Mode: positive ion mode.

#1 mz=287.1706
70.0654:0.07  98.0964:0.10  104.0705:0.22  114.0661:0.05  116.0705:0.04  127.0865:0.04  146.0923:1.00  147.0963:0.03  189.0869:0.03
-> Ranked ion formulas (unconfirmed): C12H23N4O4+ (score 0.65, explains 92%). If right, neutral C12H22N4O4, [M+H]+. If C12H23N4O4+: fragment formulas: 146.0923 C5H12N3O2+, 127.0865 C6H11N2O+, 116.0705 C5H10NO2+, 114.0661 C4H8N3O+, 104.0705 C4H10NO2+, 98.0964 C6H12N+, 70.0654 C4H8N+. Eluted at 20 s.

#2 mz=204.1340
57.0456:0.03  60.0812:0.15[C3H10N+]  70.0654:0.07[C4H8N+]  71.0494:0.06[C4H7O+]  71.0606:0.07[C3H7N2+]  84.0809:0.03  84.9597:0.03  85.0285:1.00[C4H5O2+]  88.0870:0.04[C3H10N3+]  100.0756:0.27[C5H10NO+]  101.0790:0.03  116.0705:0.06[C5H10NO2+ (loss of C3H8N2O)]  126.0550:0.02  126.0914:0.03  134.0811:0.09[C5H12NO3+ (loss of C3H6N2)]  144.0657:0.02  144.1020:0.03  144.9917:0.02  145.0495:0.13  158.1265:0.14  163.0023:0.03  204.1321:0.05[C8H18N3O3+ (precursor)]
-> Tentative composition C8H18N3O3+. Eluted at 21 s.

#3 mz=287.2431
70.0654:0.13[C4H8N+]  86.0600:0.02  98.0964:0.11[C6H12N+]  100.0756:0.25[C5H10NO+]  104.0705:0.22[C4H10NO2+]  110.0712:0.04  114.0661:0.14[C4H8N3O+]  127.0865:0.04  136.0482:0.02  143.1178:0.05[C7H15N2O+]  144.1019:0.12[C7H14NO2+]  146.0923:1.00[C5H12N3O2+]  147.0963:0.03  156.0766:0.08[C6H10N3O2+]  171.1491:0.21[C9H19N2O+]  175.0711:0.03  189.0869:0.06  287.2431:0.04[C14H31N4O2+ (precursor)]
-> Tentatively N1,N12-Diacetylspermine, CC(=O)NCCCNCCCCNCCCNC(C)=O (C14H30N4O2, [M+H]+). This scan alone may not settle the call. Eluted at 19 s.
Chance of each structure for C14H30N4O2 [M+H]+: N1,N12-Diacetylspermine, CC(=O)NCCCNCCCCNCCCNC(C)=O (0.60); something else (0.40)

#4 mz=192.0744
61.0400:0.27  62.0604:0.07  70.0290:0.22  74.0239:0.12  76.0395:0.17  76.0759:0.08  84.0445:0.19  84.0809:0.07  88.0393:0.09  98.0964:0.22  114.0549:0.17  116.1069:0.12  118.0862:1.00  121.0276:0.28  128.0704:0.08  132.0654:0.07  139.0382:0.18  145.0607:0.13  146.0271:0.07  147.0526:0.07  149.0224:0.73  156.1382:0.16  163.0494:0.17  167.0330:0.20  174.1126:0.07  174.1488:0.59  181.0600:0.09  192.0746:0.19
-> The ion is C7H11N3NaO2+. This scan alone may not settle the call. Much of the strong signal is not assigned to this ion. Eluted at 19 s.

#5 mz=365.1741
60.0812:0.11[C3H10N+]  83.0492:0.14[C5H7O+]  85.0285:1.00[C4H5O2+]  101.0597:0.03  114.0662:0.04  130.0863:0.06[C6H12NO2+]  144.1019:0.09[C7H14NO2+]  185.0808:0.57[C9H13O4+]  186.0844:0.03  217.0531:0.03  229.1183:0.02  365.1742:0.73[C15H29N2O6S+ (precursor)]
-> Likely formula C15H28N2O6S ([M+H]+, ion C15H29N2O6S+). Eluted at 22 s.
Chance of each structure for C15H28N2O6S [M+H]+: CC(SCC(N)C(=O)O)C(C)C(=O)OC(CC(=O)[O-])C[N+](C)(C)C (in silico) (0.12); something else (0.88)

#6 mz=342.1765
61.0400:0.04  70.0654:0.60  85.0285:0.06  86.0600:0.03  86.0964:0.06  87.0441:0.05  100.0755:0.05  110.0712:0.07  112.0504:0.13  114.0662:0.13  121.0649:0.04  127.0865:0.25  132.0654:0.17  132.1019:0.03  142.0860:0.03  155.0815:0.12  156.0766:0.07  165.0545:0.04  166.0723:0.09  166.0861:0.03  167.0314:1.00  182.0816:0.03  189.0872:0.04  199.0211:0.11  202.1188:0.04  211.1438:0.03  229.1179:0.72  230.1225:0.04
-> Low-mass fragments fit 166.0723 C6H8N5O+, 156.0766 C6H10N3O2+, 155.0815 C7H11N2O2+, 132.0654 C5H10NO3+, 127.0865 C6H11N2O+, 112.0504 C4H6N3O+, 110.0712 C5H8N3+, 86.0964 C5H12N+, 85.0285 C4H5O2+, 70.0654 C4H8N+. Possible markers: 70.0654 (proline immonium). Eluted at 21 s.

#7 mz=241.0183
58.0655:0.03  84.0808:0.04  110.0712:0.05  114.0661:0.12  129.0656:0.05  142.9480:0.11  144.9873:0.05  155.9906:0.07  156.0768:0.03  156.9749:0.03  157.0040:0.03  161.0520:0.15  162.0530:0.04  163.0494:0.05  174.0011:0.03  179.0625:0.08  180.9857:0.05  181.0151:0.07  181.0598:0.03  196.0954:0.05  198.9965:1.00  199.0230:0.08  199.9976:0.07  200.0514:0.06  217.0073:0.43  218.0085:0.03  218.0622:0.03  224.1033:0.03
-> Losses from the precursor: HPO3 to 161.0520. Eluted at 18 s.

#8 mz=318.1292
70.0653:0.15[C4H8N+]  76.0395:0.04  84.0445:0.11[C4H6NO+]  84.0808:0.05[C5H10N+]  85.0284:0.07[C4H5O2+]  86.0601:0.21[C4H8NO+]  86.0964:0.07[C5H12N+]  102.0549:0.05[C4H8NO2+]  114.0661:0.27[C4H8N3O+]  116.0705:0.32[C5H10NO2+]  123.0437:0.05[C7H7O2+]  125.0709:0.22[C6H9N2O+]  129.0658:0.04  130.0497:0.07[C5H8NO3+]  132.1018:0.05[C6H14NO2+]  136.0757:0.29[C8H10NO+]  137.0458:1.00  143.0341:0.06[C6H7O4+]  147.0443:0.03  155.0161:0.04  165.0546:0.35[C9H9O3+]  182.0811:0.36[C9H12NO3+]  189.0870:0.08[C7H13N2O4+]  197.0919:0.18[C9H13N2O3+]  225.0870:0.37[C10H13N2O4+ (loss of C2H7NO3)]  227.1021:0.06[C10H15N2O4+ (loss of C2H5NO3)]  257.1129:0.15[C11H17N2O5+ (loss of CH3NO2)]  258.1163:0.04
-> Likely formula C12H19N3O7 ([M+H]+, ion C12H20N3O7+). Likely class: Carboxylic acids and derivatives. This scan alone may not settle the call. Eluted at 21 s.
Chance of each structure for C12H19N3O7 [M+H]+: <small>D</small>-Fructose-<small>L</small>-histidine, O=C(O)C(Cc1cnc[nH]1)NCC(=O)C(O)C(O)C(O)CO (0.18); N-(1-Deoxy-1-fructosyl)histidine, O=C(O)C(Cc1c[nH]cn1)NCC1(O)OC(CO)C(O)C1O (0.11); O=C(O)C(Cc1cnc[nH]1)NCC1(O)OCC(O)C(O)C1O (0.04); something else (0.67)

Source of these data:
Species: Homo sapiens
Mass spectrometer: Q Exactive
Method: C18 RP-UHPLC, positive mode, Q Exactive
Material: urine
Clinical group: no diabetes, overweight
Dataset: IIN - Seed Urine Data
MassIVE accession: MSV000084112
